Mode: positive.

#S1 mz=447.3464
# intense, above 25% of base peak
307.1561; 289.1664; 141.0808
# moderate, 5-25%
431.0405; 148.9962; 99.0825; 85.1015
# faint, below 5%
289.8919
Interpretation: Ion formula probably C28H47O4+. Some main peaks are unassigned, so the spectrum may be mixed. Retention 3726 s.

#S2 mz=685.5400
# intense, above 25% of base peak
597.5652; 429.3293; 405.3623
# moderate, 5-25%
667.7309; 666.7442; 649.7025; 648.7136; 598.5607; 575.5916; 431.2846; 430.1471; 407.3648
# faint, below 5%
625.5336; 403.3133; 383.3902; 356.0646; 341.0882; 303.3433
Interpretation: Ion formula C41H74NaO6+; adduct and structure open. A better scan would help confirm this. Retention 3761 s.

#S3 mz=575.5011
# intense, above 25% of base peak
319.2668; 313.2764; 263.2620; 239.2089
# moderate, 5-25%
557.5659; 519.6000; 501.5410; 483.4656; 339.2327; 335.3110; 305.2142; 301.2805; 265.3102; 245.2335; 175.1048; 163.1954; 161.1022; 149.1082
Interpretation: Ion formula C37H67O4+; adduct and structure open. A better scan would help confirm this. Some main peaks are unassigned, so the spectrum may be mixed. Retention 3761 s.

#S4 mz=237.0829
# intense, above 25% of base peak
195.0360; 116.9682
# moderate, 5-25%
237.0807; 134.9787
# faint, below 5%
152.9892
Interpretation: Probably not a sample metabolite as such: calcium adduct ion, CaC8H21O3S+. Estimated probability 0.93. Retention 3886 s.

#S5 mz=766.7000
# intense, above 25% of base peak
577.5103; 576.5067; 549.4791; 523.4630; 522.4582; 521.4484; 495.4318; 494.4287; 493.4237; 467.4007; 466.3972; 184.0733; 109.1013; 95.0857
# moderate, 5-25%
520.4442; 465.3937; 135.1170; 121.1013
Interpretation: Fragments with one fitting formula: 135.1170 C10H15+, 121.1013 C9H13+, 109.1013 C8H13+, 95.0857 C7H11+. Retention 4019 s.

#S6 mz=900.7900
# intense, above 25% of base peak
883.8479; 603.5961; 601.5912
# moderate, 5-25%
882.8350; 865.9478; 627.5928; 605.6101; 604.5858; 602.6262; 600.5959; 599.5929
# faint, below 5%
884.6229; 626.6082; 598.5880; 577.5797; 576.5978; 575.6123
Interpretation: Ion formula probably C57H104NO6+. What was isolated is the M+2 isotope of that ion. Retention 4192 s.

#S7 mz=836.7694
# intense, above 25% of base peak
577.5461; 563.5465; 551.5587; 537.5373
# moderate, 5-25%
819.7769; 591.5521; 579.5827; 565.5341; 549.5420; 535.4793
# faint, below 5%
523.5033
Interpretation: Ion formula C52H102NO6+; adduct and structure open. A better scan would help confirm this. Retention 4245 s.

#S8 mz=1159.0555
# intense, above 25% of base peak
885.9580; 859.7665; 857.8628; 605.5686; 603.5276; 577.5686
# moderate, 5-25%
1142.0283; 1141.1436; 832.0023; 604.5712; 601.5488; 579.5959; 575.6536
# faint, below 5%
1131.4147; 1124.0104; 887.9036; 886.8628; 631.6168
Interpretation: Ion formula probably C73H140NO8+. Retention 4397 s.

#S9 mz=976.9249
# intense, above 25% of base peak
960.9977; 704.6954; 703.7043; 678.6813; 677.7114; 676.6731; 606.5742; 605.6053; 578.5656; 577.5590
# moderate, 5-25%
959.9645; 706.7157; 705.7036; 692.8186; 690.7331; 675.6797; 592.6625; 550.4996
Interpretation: Ion formula probably C62H122NO6+. Retention 4434 s.

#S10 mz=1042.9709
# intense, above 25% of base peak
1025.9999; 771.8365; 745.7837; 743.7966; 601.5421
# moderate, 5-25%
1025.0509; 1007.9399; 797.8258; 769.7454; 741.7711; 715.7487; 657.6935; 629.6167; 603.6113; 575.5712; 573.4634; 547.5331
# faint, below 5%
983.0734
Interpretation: Ion formula probably C67H128NO6+. Retention 4455 s.

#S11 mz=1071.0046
# intense, above 25% of base peak
1054.1256; 773.7972; 771.7750; 601.5642
# moderate, 5-25%
1053.0150; 1036.1337; 825.9594; 799.7922 [C54H103O3+]; 797.7748 [C54H101O3+]; 603.6526; 575.5897; 573.6713; 547.5777
# faint, below 5%
815.8387; 774.6844; 772.7672; 743.7839; 629.5749
Interpretation: Ion formula probably C69H132NO6+. Estimated probability 0.77. Retention 4486 s.

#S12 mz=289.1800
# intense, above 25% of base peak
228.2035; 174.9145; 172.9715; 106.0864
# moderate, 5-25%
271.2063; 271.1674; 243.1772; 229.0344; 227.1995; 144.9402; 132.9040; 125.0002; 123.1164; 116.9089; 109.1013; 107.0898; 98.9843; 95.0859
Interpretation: Ion formula probably C18H25O3+. A better scan would help confirm this. Some main peaks are unassigned, so the spectrum may be mixed. Retention 4494 s.

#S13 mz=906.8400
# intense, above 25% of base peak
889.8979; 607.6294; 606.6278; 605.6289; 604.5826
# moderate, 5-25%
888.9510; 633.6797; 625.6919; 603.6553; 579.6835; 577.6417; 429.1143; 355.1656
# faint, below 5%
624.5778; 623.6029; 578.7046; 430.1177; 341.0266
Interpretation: Ion formula probably C57H110NO6+. What was isolated is the M+2 isotope of that ion. Retention 4507 s.

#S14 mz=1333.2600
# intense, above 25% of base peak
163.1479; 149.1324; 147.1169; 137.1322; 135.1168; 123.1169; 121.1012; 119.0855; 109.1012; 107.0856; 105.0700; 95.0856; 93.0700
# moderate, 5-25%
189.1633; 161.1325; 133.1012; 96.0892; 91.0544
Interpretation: Fragments with one fitting formula: 163.1479 C12H19+, 161.1325 C12H17+, 149.1324 C11H17+, 147.1169 C11H15+, 137.1322 C10H17+, 135.1168 C10H15+, 133.1012 C10H13+, 123.1169 C9H15+, 121.1012 C9H13+, 119.0855 C9H11+, 109.1012 C8H13+, 107.0856 C8H11+, 105.0700 C8H9+, 95.0856 C7H11+, 93.0700 C7H9+, 91.0544 C7H7+. Retention 4512 s.

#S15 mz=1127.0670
# intense, above 25% of base peak
827.8110; 603.5350
# moderate, 5-25%
1110.1071; 829.9120 [C58H117O+]; 825.8890
# faint, below 5%
1109.3960; 855.9088; 853.9481; 604.4387; 575.5881
Interpretation: Ion formula probably C73H140NO6+. Likely class: Glycerolipids. Estimated probability 0.86. Retention 4548 s.

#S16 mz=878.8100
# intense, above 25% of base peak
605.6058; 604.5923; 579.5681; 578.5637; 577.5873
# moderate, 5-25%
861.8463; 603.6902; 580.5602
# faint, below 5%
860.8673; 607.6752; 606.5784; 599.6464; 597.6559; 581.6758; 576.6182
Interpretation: Ion formula probably C55H106NO6+. What was isolated is the M+2 isotope of that ion. Retention 4592 s.

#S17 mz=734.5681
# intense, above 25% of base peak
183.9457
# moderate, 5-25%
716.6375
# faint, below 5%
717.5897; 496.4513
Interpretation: Ion formula C40H81NO8P+; adduct and structure open. A better scan would help confirm this. Some main peaks are unassigned, so the spectrum may be mixed. Retention 4602 s.

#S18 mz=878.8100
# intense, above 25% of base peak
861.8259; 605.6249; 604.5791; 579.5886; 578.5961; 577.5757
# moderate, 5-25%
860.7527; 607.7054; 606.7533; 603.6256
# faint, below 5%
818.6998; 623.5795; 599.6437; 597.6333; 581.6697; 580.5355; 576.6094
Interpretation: Ion formula probably C55H106NO6+. What was isolated is the M+2 isotope of that ion. Retention 4666 s.

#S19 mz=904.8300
# intense, above 25% of base peak
605.6217 [C41H81O2+]; 603.5900
# moderate, 5-25%
887.8397; 631.7257; 604.5985; 577.5701
# faint, below 5%
886.8058; 869.9453; 607.6399; 606.6089; 602.7285
Interpretation: Ion formula probably C57H110NO6+. Retention 4673 s.

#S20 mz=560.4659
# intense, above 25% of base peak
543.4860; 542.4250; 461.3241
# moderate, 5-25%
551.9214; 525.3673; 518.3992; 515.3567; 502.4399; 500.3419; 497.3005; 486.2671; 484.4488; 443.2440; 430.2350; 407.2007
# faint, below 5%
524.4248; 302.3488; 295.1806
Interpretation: Ion formula probably C35H62NO4+. A better scan would help confirm this. Some main peaks are unassigned, so the spectrum may be mixed. Retention 4715 s.

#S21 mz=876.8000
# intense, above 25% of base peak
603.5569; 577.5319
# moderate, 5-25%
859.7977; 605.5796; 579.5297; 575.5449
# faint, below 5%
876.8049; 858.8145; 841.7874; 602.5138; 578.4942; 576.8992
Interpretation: Ion formula C55H106NO6+; adduct and structure open. A better scan would help confirm this. Retention 4826 s.

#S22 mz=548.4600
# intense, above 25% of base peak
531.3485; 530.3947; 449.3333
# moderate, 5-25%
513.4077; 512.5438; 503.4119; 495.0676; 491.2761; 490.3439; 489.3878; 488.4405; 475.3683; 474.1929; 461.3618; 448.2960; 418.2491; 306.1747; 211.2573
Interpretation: Precursor loses C3H9N to 489.3878, C2H4O2 to 488.4405. Retention 4870 s.

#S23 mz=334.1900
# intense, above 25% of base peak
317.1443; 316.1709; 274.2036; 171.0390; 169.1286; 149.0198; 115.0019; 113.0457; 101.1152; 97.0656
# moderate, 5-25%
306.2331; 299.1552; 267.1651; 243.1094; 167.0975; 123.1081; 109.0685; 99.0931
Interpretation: Fragments with one fitting formula: 115.0019 C4H3O4+, 97.0656 C6H9O+. Retention 5125 s.

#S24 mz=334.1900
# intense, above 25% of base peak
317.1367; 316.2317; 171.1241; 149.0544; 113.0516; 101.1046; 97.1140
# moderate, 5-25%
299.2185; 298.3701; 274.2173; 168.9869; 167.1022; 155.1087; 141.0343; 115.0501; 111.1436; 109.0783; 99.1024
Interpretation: Fragments with one fitting formula: 171.1241 C7H15N4O+, 115.0501 C4H7N2O2+. Retention 5278 s.

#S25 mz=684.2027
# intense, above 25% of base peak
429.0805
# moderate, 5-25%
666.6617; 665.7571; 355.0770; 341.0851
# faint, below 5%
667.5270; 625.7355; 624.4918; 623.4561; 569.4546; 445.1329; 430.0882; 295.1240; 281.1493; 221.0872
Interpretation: Reads as siloxane background ion. A better scan would help confirm this. Estimated probability 0.93. Retention 5289 s.

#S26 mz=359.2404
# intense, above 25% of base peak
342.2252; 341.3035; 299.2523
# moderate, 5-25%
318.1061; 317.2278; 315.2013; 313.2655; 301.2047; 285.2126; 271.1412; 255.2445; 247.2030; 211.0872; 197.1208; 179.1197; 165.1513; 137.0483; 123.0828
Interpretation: No annotation. Retention 5399 s.

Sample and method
Species: Mus musculus
Acquired on: LTQ Orbitrap Velos
Preparation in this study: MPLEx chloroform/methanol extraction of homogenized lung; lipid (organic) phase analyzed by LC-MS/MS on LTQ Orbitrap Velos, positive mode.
Run details: method: lipidomics LC-MS/MS positive mode, LTQ Orbitrap Velos; treatment: mock infection (PBS); material: lung; time: 4 days
Study: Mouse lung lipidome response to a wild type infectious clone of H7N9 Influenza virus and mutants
